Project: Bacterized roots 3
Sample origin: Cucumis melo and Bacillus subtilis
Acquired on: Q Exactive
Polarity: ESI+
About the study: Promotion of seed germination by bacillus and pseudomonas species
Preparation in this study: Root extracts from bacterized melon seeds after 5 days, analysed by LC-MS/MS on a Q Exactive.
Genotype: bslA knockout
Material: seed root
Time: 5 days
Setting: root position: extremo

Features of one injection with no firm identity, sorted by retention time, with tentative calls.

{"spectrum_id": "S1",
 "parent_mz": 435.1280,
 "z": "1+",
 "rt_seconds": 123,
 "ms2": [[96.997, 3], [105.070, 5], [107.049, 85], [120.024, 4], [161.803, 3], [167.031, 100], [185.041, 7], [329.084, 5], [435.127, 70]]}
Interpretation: Ion C19H24NaO10+, likely [M+Na]+ of C19H24O10; structure open. Confidence 0.73.
Peak formulas, by exact mass: 105.070 = C8H9+; 107.049 = C7H7O+; 167.031 = C6H8NaO4+; 185.041 = C6H10NaO5+; 329.084 = C12H18NaO9+ (C7H6O lost); 435.127 = C19H24NaO10+ (precursor)

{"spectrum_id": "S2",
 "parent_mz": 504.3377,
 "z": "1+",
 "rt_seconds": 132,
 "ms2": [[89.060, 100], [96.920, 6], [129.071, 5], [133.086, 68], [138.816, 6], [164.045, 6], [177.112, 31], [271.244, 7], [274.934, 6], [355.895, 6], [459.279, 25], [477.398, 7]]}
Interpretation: [M+NH4]+ of C22H46O11; best candidate, uncertain: CCOCCOCCOCCOCCOCCOCCOCCOCCOCCOCCO. Confidence 0.62.
Peak formulas, by exact mass: 89.060 = C4H9O2+; 133.086 = C6H13O3+; 177.112 = C8H17O4+; 459.279 = C20H43O11+ (C2H7N lost)
Ranked candidates for C22H46O11 [M+NH4]+: CCOCCOCCOCCOCCOCCOCCOCCOCCOCCOCCO (62%); OCCOCCOCCOCCOCCCCOCCOCCOCCOCCOCCO (3%); something else (35%)

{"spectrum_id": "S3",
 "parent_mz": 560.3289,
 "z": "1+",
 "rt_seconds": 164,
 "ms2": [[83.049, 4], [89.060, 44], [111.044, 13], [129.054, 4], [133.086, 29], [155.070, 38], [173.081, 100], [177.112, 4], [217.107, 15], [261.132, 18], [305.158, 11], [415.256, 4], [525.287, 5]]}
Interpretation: Tentatively O=C(O)CCCCC(=O)OCCOCCOCCOCCOCCOCCOCCOCCOCCO or a related isomer (C24H46O13, [M+NH4]+). Confidence 0.51.
Peak formulas, by exact mass: 89.060 = C4H9O2+; 111.044 = C6H7O2+; 133.086 = C6H13O3+; 155.070 = C8H11O3+; 173.081 = C8H13O4+; 177.112 = C8H17O4+; 217.107 = C10H17O5+; 261.132 = C12H21O6+; 305.158 = C14H25O7+
Ranked candidates for C24H46O13 [M+NH4]+: O=C(O)CCCCC(=O)OCCOCCOCCOCCOCCOCCOCCOCCOCCO (41%); something else (59%)

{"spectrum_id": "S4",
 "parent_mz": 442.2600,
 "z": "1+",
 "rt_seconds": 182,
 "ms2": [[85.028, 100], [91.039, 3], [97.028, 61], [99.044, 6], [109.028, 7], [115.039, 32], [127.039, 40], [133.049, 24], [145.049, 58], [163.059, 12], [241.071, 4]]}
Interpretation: Fragments with one fitting formula: 115.039 C5H7O3+, 99.044 C5H7O2+, 97.028 C5H5O2+, 85.028 C4H5O2+. Tentative formulas, best first: C26H36NO5+ 0.37.

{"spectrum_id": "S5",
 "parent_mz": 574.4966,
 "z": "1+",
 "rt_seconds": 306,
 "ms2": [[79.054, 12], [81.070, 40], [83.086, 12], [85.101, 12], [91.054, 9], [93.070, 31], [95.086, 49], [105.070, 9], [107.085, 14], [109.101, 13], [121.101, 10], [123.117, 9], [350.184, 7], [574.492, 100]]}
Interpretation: Tentative formulas, best first: C40H64NO+ 0.56. Under C40H64NO+: assigned ions: 123.117 C9H15+, 121.101 C9H13+, 109.101 C8H13+, 107.085 C8H11+, 105.070 C8H9+, 95.086 C7H11+, 93.070 C7H9+, 91.054 C7H7+, 85.101 C6H13+, 83.086 C6H11+, 81.070 C6H9+, 79.054 C6H7+.
